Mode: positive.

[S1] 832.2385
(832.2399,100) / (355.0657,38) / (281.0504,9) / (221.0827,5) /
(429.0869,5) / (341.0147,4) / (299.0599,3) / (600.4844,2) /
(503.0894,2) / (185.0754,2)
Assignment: Likely siloxane background ion. Confidence 0.95. Elutes at 547 s.

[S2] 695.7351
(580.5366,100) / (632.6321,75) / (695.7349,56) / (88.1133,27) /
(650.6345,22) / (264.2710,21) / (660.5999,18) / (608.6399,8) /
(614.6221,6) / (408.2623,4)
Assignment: Likely inorganic or metal-containing ion. Confidence 0.80. Elutes at 539 s.

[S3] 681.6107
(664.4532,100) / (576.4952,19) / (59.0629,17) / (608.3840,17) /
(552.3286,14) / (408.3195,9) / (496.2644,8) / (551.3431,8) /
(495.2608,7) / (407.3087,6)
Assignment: Best ion formula, uncertain: C41H81N2O5+. Another ion of the same compound would help confirm this. Some main peaks are unassigned, so the spectrum may be mixed. Elutes at 514 s.

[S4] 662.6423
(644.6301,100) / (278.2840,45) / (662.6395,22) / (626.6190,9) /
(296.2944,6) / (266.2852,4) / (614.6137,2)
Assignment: Best ion formula, uncertain: C43H84NO3+. This scan alone may not settle the call. Elutes at 518 s.

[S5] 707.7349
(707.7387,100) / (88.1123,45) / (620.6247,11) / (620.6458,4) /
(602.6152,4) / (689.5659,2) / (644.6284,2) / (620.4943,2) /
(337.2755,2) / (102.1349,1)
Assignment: By mass alone: 88.1123 C5H14N+. Formula candidates: C46H95N2O2+ (score 0.22, explains 54%). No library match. Elutes at 532 s.

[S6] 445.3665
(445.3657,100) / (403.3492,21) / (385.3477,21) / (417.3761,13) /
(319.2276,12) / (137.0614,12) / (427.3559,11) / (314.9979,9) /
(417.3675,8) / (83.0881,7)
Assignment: Best ion formula, uncertain: C29H49O3+. This scan alone may not settle the call. Elutes at 548 s.

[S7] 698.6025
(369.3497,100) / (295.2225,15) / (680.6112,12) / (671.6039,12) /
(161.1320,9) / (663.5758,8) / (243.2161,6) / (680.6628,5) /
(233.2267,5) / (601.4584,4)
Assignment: Best ion formula, uncertain: C45H80NO4+. This scan alone may not settle the call. Elutes at 516 s.

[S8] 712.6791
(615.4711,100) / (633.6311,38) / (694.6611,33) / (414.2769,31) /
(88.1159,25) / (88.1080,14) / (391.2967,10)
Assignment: Composition C44H90NO5+; not identified further. This scan alone may not settle the call. Elutes at 534 s.

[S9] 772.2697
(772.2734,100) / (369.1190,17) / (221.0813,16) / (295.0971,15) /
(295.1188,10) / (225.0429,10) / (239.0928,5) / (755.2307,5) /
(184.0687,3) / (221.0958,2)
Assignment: Likely siloxane background ion. This scan alone may not settle the call. Confidence 0.93. Elutes at 549 s.

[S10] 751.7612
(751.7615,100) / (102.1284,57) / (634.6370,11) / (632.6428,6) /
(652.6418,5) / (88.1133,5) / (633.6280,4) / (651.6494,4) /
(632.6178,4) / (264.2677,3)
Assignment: By mass alone: 102.1284 C6H16N+. Formula candidates: C48H99N2O3+ (score 0.19, explains 43%). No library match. Elutes at 537 s.

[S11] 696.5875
(581.5355,100) / (459.3835,88) "C30H51O3+" / (369.3486,76) / (679.5715,40) /
(633.6459,29) / (293.2099,25) "C18H29O3+" / (696.5786,24) / (264.2705,18) "C18H34N+" /
(633.6329,18) / (151.0732,17)
Assignment: Best ion formula, uncertain: C45H78NO4+. Class: Steroids and steroid derivatives. This scan alone may not settle the call. Confidence 0.72. Elutes at 534 s.

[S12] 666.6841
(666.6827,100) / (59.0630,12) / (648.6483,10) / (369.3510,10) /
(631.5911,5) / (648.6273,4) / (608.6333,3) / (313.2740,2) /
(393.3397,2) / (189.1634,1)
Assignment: Likely inorganic or metal-containing ion. This scan alone may not settle the call. Confidence 0.78. Elutes at 538 s.

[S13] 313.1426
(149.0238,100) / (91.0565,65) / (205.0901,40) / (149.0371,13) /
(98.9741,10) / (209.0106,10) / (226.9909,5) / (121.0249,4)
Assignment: Composition C19H21O4+; not identified further. This scan alone may not settle the call. Some main peaks are unassigned, so the spectrum may be mixed. Elutes at 530 s.

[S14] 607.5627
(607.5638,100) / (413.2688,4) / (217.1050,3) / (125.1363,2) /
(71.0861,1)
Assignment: Best ion formula, uncertain: C39H75O4+. This scan alone may not settle the call. Elutes at 536 s.

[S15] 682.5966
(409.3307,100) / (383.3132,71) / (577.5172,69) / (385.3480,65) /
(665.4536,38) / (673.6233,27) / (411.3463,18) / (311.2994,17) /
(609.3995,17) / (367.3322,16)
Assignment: Likely formula C41H76O6 ([M+NH4]+, ion C41H80NO6+). Elutes at 536 s.

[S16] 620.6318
(620.6332,100) "precursor" / (602.6202,31) / (266.2841,27) "C18H36N+" / (354.3745,9) "C23H48NO+" /
(284.2959,4) "C18H38NO+" / (564.4519,3) / (297.1485,2) / (230.2488,2) "C14H32NO+" /
(563.4454,1) / (298.1552,1)
Assignment: Composition C41H82NO2+; not identified further. This scan alone may not settle the call. Confidence 0.93. Elutes at 530 s.

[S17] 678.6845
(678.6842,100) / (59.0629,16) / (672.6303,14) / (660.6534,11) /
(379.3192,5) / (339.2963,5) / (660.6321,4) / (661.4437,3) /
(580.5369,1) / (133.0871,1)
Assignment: Likely inorganic or metal-containing ion. This scan alone may not settle the call. Confidence 0.78. Elutes at 532 s.

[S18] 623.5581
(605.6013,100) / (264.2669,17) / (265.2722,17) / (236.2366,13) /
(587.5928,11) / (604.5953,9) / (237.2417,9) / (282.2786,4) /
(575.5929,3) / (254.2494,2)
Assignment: Composition C39H75O5+; not identified further. Some main peaks are unassigned, so the spectrum may be mixed. Elutes at 513 s.

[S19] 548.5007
(419.3517,100) "C27H47O3+" / (475.4133,94) "C31H55O3+" / (548.5009,82) "precursor" / (531.4013,61) /
(149.0596,48) "C9H9O2+" / (531.4613,24) / (475.4479,21) / (167.0707,18) "C9H11O3+" /
(264.2686,17) "C18H34N+" / (107.0483,16) "C7H7O+"
Assignment: [M+NH4]+ of C35H62O3; probably Irganox 1076, CCCCCCCCCCCCCCCCCCOC(=O)CCc1cc(C(C)(C)C)c(O)c(C(C)(C)C)c1 or a near isomer. Class: Fatty Acyls. Confidence 0.77. Elutes at 528 s.
Ranked candidates for C35H62O3 [M+NH4]+: Irganox 1076, CCCCCCCCCCCCCCCCCCOC(=O)CCc1cc(C(C)(C)C)c(O)c(C(C)(C)C)c1 26% | octadecyl 3-(2,3-ditert-butyl-4-hydroxyphenyl)propanoate, CCCCCCCCCCCCCCCCCCOC(=O)CCc1ccc(O)c(C(C)(C)C)c1C(C)(C)C 6% | CC(C)CCCCCCCCCCCCCCCOC(=O)CCc1cc(C(C)(C)C)c(O)c(C(C)(C)C)c1 5% | octadecyl 3-(2,6-ditert-butyl-4-hydroxyphenyl)propanoate, CCCCCCCCCCCCCCCCCCOC(=O)CCc1c(C(C)(C)C)cc(O)cc1C(C)(C)C 5% | octadecyl 3-(2,5-ditert-butyl-4-hydroxyphenyl)propanoate, CCCCCCCCCCCCCCCCCCOC(=O)CCc1cc(C(C)(C)C)c(O)cc1C(C)(C)C 4% | other 54%

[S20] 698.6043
(369.3505,100) "C27H45+" / (367.3357,15) "C27H43+" / (663.5543,9) / (495.4486,7) /
(287.2755,6) "C21H35+" / (425.3706,6) / (647.5771,6) / (453.3907,6) /
(161.1331,5) "C12H17+" / (680.5933,5)
Assignment: Likely formula C45H76O4 ([M+NH4]+, ion C45H80NO4+). This scan alone may not settle the call. Confidence 0.87. Elutes at 556 s.

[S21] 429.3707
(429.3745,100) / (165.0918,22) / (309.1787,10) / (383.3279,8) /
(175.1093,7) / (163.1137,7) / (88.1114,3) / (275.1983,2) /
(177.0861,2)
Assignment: Best ion formula, uncertain: C29H49O2+. This scan alone may not settle the call. Elutes at 515 s.

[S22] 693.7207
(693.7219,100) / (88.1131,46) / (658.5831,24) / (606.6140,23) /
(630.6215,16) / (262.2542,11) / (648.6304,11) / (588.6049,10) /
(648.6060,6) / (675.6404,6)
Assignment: Likely inorganic or metal-containing ion. This scan alone may not settle the call. Confidence 0.78. Elutes at 519 s.

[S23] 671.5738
(369.3509,100) "C27H45+" / (671.5800,92) "precursor" / (636.6028,26) / (303.2285,14) /
(367.3344,11) "C27H43+" / (243.2118,6) "C18H27+" / (161.1344,6) / (559.4403,4) /
(135.1178,4) / (636.6360,3)
Assignment: Tentatively the lipid CE 20:5 (C47H74O2, [M+H]+). This scan alone may not settle the call. Confidence 0.68. Elutes at 556 s.

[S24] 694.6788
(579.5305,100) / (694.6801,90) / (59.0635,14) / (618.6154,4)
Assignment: Likely inorganic or metal-containing ion. Confidence 0.80. Elutes at 524 s.

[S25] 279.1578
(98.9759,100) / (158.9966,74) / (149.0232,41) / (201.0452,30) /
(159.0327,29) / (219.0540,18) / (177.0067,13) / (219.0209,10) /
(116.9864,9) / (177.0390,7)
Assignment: Likely calcium adduct ion: CaC10H27N2O4+. Confidence 0.73. Elutes at 528 s.

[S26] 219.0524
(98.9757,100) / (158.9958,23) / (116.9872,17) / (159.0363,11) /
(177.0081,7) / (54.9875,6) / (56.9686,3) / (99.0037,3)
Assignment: Likely metal adduct ion. Confidence 0.60. Elutes at 515 s.

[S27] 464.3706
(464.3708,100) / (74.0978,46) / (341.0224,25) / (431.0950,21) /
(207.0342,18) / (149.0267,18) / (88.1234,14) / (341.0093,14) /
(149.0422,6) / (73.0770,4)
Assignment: Best ion formula, uncertain: C28H50NO4+. This scan alone may not settle the call. Elutes at 533 s.

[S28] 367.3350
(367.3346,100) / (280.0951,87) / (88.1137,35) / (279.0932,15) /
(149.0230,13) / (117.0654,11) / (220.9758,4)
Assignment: Best ion formula, uncertain: C27H43+. This scan alone may not settle the call. Elutes at 553 s.

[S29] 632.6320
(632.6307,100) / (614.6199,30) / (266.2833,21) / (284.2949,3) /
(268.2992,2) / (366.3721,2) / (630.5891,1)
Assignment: Composition C42H82NO2+; not identified further. Elutes at 518 s.

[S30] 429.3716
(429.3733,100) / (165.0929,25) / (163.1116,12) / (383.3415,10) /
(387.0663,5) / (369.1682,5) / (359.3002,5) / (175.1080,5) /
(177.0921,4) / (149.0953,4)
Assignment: Composition C29H49O2+; not identified further. Elutes at 553 s.

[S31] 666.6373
(648.6312,100) "C42H82NO3+" / (264.2668,22) / (630.6113,20) / (666.6357,19) "precursor" /
(369.3490,11) / (252.2652,8) / (367.3271,8) / (618.6028,6) /
(382.3681,6) "C24H48NO2+" / (649.5787,6)
Assignment: Tentatively the lipid Cer 42:1;O3 (C42H83NO4, [M+H]+). This scan alone may not settle the call. Confidence 0.67. Elutes at 525 s.

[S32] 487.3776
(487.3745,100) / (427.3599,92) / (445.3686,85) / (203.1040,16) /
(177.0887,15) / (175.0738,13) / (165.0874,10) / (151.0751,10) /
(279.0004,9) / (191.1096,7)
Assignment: Precursor loses C2H2O to 445.3686, C2H4O2 to 427.3599. Formula: undetermined. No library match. Elutes at 561 s.

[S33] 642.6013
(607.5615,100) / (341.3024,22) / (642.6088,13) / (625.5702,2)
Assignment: Composition C39H80NO5+; not identified further. This scan alone may not settle the call. Elutes at 536 s.

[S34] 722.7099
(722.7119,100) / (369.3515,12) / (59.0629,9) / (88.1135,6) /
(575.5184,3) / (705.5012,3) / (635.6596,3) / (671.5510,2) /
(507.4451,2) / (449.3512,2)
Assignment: Formula: undetermined. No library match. Elutes at 546 s.

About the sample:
Source: Homo sapiens
Clinical group: metabolic syndrome
Material: plasma
Time: visit 4
Title: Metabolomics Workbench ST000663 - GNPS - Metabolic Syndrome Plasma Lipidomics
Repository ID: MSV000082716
